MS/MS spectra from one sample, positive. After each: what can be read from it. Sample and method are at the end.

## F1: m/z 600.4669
minor, ≤ 25 %: m/z 234.1037, 251.1864 [C12H27O5+]
major, > 25 %: m/z 59.0497 [C3H7O+], 89.0595 [C4H9O2+], 115.0741, 117.0911 [C6H13O2+], 175.1318 [C9H19O3+], 176.1359, 233.1740 [C12H25O4+], 600.4669 [precursor]
What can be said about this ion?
Tentatively Polidocanol, CCCCCCCCCCCCOCCOCCOCCOCCOCCOCCOCCOCCOCCO or a related isomer (C30H62O10, [M+NH4]+). RT = 9.3 min.
Chance of each structure for C30H62O10 [M+NH4]+: 30% Polidocanol, CCCCCCCCCCCCOCCOCCOCCOCCOCCOCCOCCOCCOCCO; 70% none of these

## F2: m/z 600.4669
minor, ≤ 25 %: m/z 57.0342 [C3H5O+], 58.0363, 90.0621, 175.1323 [C9H19O3+], 316.1954
major, > 25 %: m/z 59.0495 [C3H7O+], 117.0911 [C6H13O2+]
Annotation?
Likely formula C30H62O10 ([M+NH4]+, ion C30H66NO10+). This scan alone may not settle the call. RT = 9.3 min

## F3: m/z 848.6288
minor, ≤ 25 %: m/z 157.1226 [C9H17O2+], 465.3425 [C24H49O8+], 599.4395 [C30H63O11+]
major, > 25 %: m/z 59.0490 [C3H7O+], 115.0756 [C6H11O2+], 117.0930, 175.1340, 233.1743 [C12H25O4+], 831.6091, 848.6320 [precursor]
What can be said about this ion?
Tentative composition C42H90NO15+. This scan alone may not settle the call. RT = 9.3 min

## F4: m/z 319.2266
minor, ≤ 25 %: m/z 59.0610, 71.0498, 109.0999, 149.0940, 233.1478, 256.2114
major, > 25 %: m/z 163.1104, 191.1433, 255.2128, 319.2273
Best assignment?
Tentative composition C20H31O3+. RT = 9.4 min

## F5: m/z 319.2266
major, > 25 %: m/z 55.0552, 69.0695 [C5H9+], 81.0700 [C6H9+], 95.0856 [C7H11+], 105.0701 [C8H9+], 109.1008 [C8H13+], 111.0974, 137.1311, 143.0859 [C11H11+ loss of C9H20O3], 217.1599
Best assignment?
Likely formula C20H30O3 ([M+H]+, ion C20H31O3+). RT = 9.4 min

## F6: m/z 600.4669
minor, ≤ 25 %: m/z 57.0339 [C3H5O+], 101.0962 [C6H13O+], 159.1373 [C9H19O2+], 173.1171 [C9H17O3+], 233.1765 [C15H23NO+•], 291.2161 [C15H31O5+], 600.4692 [precursor]
major, > 25 %: m/z 59.0494 [C3H7O+], 117.0906 [C6H13O2+], 175.1317 [C9H19O3+]
What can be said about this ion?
Likely formula C30H62O10 ([M+NH4]+, ion C30H66NO10+). Class: Organooxygen compounds. RT = 9.4 min

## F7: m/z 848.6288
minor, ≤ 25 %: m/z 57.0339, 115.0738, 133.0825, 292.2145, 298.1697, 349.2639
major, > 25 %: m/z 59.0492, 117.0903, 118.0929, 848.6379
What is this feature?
Low-mass fragments fit 59.0492 C3H7O+, 57.0339 C3H5O+. No formula scored well. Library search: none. RT = 9.4 min

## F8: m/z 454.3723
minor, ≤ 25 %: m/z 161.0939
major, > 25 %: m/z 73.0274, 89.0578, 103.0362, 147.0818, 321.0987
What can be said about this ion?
Tentative composition C23H52NO7+. This scan alone may not settle the call. Some main peaks are unassigned, so the spectrum may be mixed. RT = 9.4 min

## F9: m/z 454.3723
minor, ≤ 25 %: m/z 58.9607, 87.0440 [C4H7O2+], 89.0595 [C4H9O2+], 340.1597
major, > 25 %: m/z 57.0696 [C4H9+]
Annotation?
Likely formula C23H48O7 ([M+NH4]+, ion C23H52NO7+). This scan alone may not settle the call. RT = 9.4 min.
Chance of each structure for C23H48O7 [M+NH4]+: 33% CCCCCCCCCCCOCCOCCOCCOCCOCCOCCO; 67% none of these

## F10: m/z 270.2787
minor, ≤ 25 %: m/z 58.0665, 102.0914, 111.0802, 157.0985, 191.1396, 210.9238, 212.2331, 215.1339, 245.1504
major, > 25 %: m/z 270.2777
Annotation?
The ion is C17H36NO+. This scan alone may not settle the call. RT = 9.4 min

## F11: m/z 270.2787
minor, ≤ 25 %: m/z 57.0699 [C4H9+], 85.0519, 155.0859
major, > 25 %: m/z 55.0541 [C4H7+], 58.0649 [C3H8N+], 72.0798 [C4H10N+ loss of C13H26O], 91.0543
Best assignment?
Tentative composition C17H36NO+. RT = 9.4 min

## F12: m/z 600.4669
minor, ≤ 25 %: m/z 118.0935, 234.1789, 291.2152 [C15H31O5+], 600.4668 [precursor]
major, > 25 %: m/z 59.0495 [C3H7O+], 99.0793 [C6H11O+], 101.0956 [C6H13O+], 117.0910 [C6H13O2+], 175.1323 [C9H19O3+], 233.1738 [C12H25O4+]
What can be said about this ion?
Likely formula C30H62O10 ([M+NH4]+, ion C30H66NO10+). RT = 9.4 min

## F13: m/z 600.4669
minor, ≤ 25 %: m/z 57.0332 [C3H5O+], 174.1283 [C12H16N+], 272.1988, 429.2541, 487.0892, 531.9991
major, > 25 %: m/z 59.0493 [C3H7O+], 117.0906 [C6H13O2+]
What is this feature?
[M+NH4]+ of C30H62O10; probably Polidocanol, CCCCCCCCCCCCOCCOCCOCCOCCOCCOCCOCCOCCOCCO or a near isomer. This scan alone may not settle the call. RT = 9.4 min.
Chance of each structure for C30H62O10 [M+NH4]+: 35% Polidocanol, CCCCCCCCCCCCOCCOCCOCCOCCOCCOCCOCCOCCOCCO; 6% CCCCCCCCOCCOCCOCCOCCOCCOCCOCCOCCOCCOCCCC; 3% CCCCCCOCCOCCOCCOCCOCCOCCOCCOCCOCCOCCCCCC; 56% none of these

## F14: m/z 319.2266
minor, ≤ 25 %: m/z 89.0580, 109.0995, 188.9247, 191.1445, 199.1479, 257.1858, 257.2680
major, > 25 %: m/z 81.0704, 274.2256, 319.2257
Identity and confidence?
Tentative composition C20H31O3+. RT = 9.4 min

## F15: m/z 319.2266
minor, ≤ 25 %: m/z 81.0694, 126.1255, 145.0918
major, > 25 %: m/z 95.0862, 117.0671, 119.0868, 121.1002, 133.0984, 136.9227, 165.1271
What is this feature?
Low-mass fragments fit 95.0862 C7H11+, 81.0694 C6H9+. No formula scored well. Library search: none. RT = 9.4 min

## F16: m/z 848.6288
minor, ≤ 25 %: m/z 60.0528, 115.0747 [C6H11O2+], 174.1264 [C12H16N+], 350.2563
major, > 25 %: m/z 59.0493 [C3H7O+], 117.0905 [C6H13O2+]
Identity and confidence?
Tentatively CC(O)COC(C)COC(C)COC(C)COC(C)COC(C)COC(C)COC(C)COC(C)COC(C)COC(C)COC(C)COC(C)COC(C)CO (C42H86O15, [M+NH4]+). This scan alone may not settle the call. RT = 9.4 min.
Chance of each structure for C42H86O15 [M+NH4]+: 65% CC(O)COC(C)COC(C)COC(C)COC(C)COC(C)COC(C)COC(C)COC(C)COC(C)COC(C)COC(C)COC(C)COC(C)CO; 35% none of these

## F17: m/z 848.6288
minor, ≤ 25 %: m/z 57.0337 [C3H5O+], 87.0433 [C4H7O2+], 174.1295, 301.8664, 353.0761, 528.3348, 715.4247
major, > 25 %: m/z 59.0493 [C3H7O+]
Best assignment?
Tentatively CC(O)COC(C)COC(C)COC(C)COC(C)COC(C)COC(C)COC(C)COC(C)COC(C)COC(C)COC(C)COC(C)COC(C)CO (C42H86O15, [M+NH4]+). This scan alone may not settle the call. RT = 9.4 min.
Chance of each structure for C42H86O15 [M+NH4]+: 66% CC(O)COC(C)COC(C)COC(C)COC(C)COC(C)COC(C)COC(C)COC(C)COC(C)COC(C)COC(C)COC(C)COC(C)CO; 34% none of these

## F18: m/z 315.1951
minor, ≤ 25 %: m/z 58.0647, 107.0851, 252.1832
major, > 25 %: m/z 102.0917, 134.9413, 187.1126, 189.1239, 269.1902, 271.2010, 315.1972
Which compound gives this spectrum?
Likely formula C20H26O3 ([M+H]+, ion C20H27O3+). Some main peaks are unassigned, so the spectrum may be mixed. RT = 9.4 min

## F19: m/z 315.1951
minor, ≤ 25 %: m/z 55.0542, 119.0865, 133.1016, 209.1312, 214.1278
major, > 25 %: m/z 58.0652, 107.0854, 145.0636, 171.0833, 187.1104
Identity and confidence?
Low-mass fragments fit 133.1016 C10H13+, 107.0854 C8H11+, 58.0652 C3H8N+, 55.0542 C4H7+. No formula scored well. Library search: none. RT = 9.4 min

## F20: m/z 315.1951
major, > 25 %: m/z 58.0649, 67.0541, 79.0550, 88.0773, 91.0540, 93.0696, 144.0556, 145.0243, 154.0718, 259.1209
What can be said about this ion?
The ion is C20H27O3+. Some main peaks are unassigned, so the spectrum may be mixed. RT = 9.4 min

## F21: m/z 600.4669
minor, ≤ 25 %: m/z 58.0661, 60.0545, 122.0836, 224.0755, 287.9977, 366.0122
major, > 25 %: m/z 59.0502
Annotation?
The ion is C30H66NO10+. This scan alone may not settle the call. RT = 9.4 min

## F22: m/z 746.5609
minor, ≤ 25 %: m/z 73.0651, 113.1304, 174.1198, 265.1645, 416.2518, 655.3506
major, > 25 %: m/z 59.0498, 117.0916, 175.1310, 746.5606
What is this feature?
Tentative composition C37H80NO13+. This scan alone may not settle the call. RT = 9.4 min

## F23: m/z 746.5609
minor, ≤ 25 %: m/z 60.0519, 439.3015
major, > 25 %: m/z 57.0340 [C3H5O+], 59.0498 [C3H7O+]
What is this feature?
Likely formula C37H76O13 ([M+NH4]+, ion C37H80NO13+). This scan alone may not settle the call. RT = 9.4 min.
Chance of each structure for C37H76O13 [M+NH4]+: 25% COC(C)COC(C)COC(C)COC(C)COC(C)COC(C)COC(C)COC(C)COC(C)COC(C)COC(C)COC(C)CO; 3% COCC(C)OCC(C)OCC(C)OCC(C)OCC(C)OCC(C)OCC(C)OCC(C)OCC(C)OCC(C)OCC(C)OCC(C)O (in silico); 3% COC(C)COC(C)COC(C)COC(C)COC(C)COC(C)COC(C)COC(C)COC(C)COC(C)COC(C)COOC(C)C; 69% none of these

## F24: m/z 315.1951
minor, ≤ 25 %: m/z 58.0654, 137.0970, 147.0798 [C10H11O+ loss of C10H16O2], 155.0699 [C8H11O3+ loss of C12H16], 156.0741, 201.1636 [C15H21+ loss of C5H6O3], 227.1761, 257.1547 [C17H21O2+ loss of C3H6O]
major, > 25 %: m/z 187.1110 [C13H15O+ loss of C7H12O2], 315.1960 [precursor]
What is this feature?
Tentatively CC(C)c1ccc2c(c1)C(=O)CC1C(C)(C(=O)O)CCCC21C (C20H26O3, [M+H]+). RT = 9.4 min.
Chance of each structure for C20H26O3 [M+H]+: 57% CC(C)c1ccc2c(c1)C(=O)CC1C(C)(C(=O)O)CCCC21C; 43% none of these

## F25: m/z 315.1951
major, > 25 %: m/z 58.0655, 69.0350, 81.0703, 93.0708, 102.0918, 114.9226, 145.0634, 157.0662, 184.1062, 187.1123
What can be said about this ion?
The ion is C20H27O3+. RT = 9.4 min

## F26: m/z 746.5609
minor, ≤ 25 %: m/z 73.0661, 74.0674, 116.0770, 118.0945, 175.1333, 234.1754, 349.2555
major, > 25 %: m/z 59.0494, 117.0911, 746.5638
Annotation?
Low-mass fragments fit 117.0911 C6H13O2+, 59.0494 C3H7O+. No formula scored well. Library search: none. RT = 9.4 min

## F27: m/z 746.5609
minor, ≤ 25 %: m/z 57.0335 [C3H5O+], 101.0916, 115.0754 [C6H11O2+], 139.1107 [C9H15O+], 159.1370 [C9H19O2+], 160.1203, 175.1328 [C9H19O3+], 195.0932
major, > 25 %: m/z 59.0495 [C3H7O+], 117.0912 [C6H13O2+]
Which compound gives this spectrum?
Likely formula C37H76O13 ([M+NH4]+, ion C37H80NO13+). Class: Organooxygen compounds. RT = 9.4 min.
Chance of each structure for C37H76O13 [M+NH4]+: 34% COC(C)COC(C)COC(C)COC(C)COC(C)COC(C)COC(C)COC(C)COC(C)COC(C)COC(C)COC(C)CO; 5% COCC(C)OCC(C)OCC(C)OCC(C)OCC(C)OCC(C)OCC(C)OCC(C)OCC(C)OCC(C)OCC(C)OCC(C)O (in silico); 4% COC(C)COC(C)COC(C)COC(C)COC(C)COC(C)COC(C)COC(C)COC(C)COC(C)COC(C)COOC(C)C; 57% none of these

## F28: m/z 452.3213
minor, ≤ 25 %: m/z 55.0171 [C3H3O+], 67.0538 [C5H7+], 83.0478, 101.0965 [C6H13O+ (*CCOCCCC)], 112.0466, 156.0747, 173.0816 [C8H13O4+]
major, > 25 %: m/z 57.0703 [C4H9+ (*CCCC)], 89.0595 [C4H9O2+], 155.0702 [C8H11O3+]
Which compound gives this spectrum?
Likely Bis[2-(2-butoxyethoxy)ethyl] hexandioate, CCCCOCCOCCOC(=O)CCCCC(=O)OCCOCCOCCCC (C22H42O8, [M+NH4]+). RT = 9.5 min.
Chance of each structure for C22H42O8 [M+NH4]+: 73% Bis[2-(2-butoxyethoxy)ethyl] hexandioate, CCCCOCCOCCOC(=O)CCCCC(=O)OCCOCCOCCCC; 27% none of these

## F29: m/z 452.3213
minor, ≤ 25 %: m/z 83.0500 [C5H7O+], 89.0613, 99.0447 [C5H7O2+], 101.0593 [C5H9O2+], 111.0428, 113.0600 [C6H9O2+], 144.9391
major, > 25 %: m/z 55.0538 [C4H7+], 57.0702 [C4H9+ (*CCCC)], 155.0692 [C8H11O3+]
Identity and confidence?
Likely Bis[2-(2-butoxyethoxy)ethyl] hexandioate, CCCCOCCOCCOC(=O)CCCCC(=O)OCCOCCOCCCC (C22H42O8, [M+NH4]+). RT = 9.5 min.
Chance of each structure for C22H42O8 [M+NH4]+: 76% Bis[2-(2-butoxyethoxy)ethyl] hexandioate, CCCCOCCOCCOC(=O)CCCCC(=O)OCCOCCOCCCC; 24% none of these

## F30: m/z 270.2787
minor, ≤ 25 %: m/z 156.0832
major, > 25 %: m/z 55.0551 [C4H7+], 58.0650 [C3H8N+], 84.0809 [C5H10N+ loss of C12H26O], 101.0382, 115.0530, 131.0852
Identity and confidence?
Tentative composition C17H36NO+. RT = 9.5 min.
Chance of each structure for C17H35NO [M+H]+: 4% 1-[2-(3,7-dimethyloctoxy)ethyl]piperidine, CC(C)CCCC(C)CCOCCN1CCCCC1; 4% 3-[4-(2-ethyl-3-methylhexyl)piperidin-1-yl]propan-1-ol, CCCC(C)C(CC)CC1CCN(CCCO)CC1; 3% CCCCCCCCCCC1CC(O)CC(C)N1C (in silico); 89% none of these

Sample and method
Acquired on: 6545 Q-TOF LC/MS
Sample metadata: run type: blank
Study: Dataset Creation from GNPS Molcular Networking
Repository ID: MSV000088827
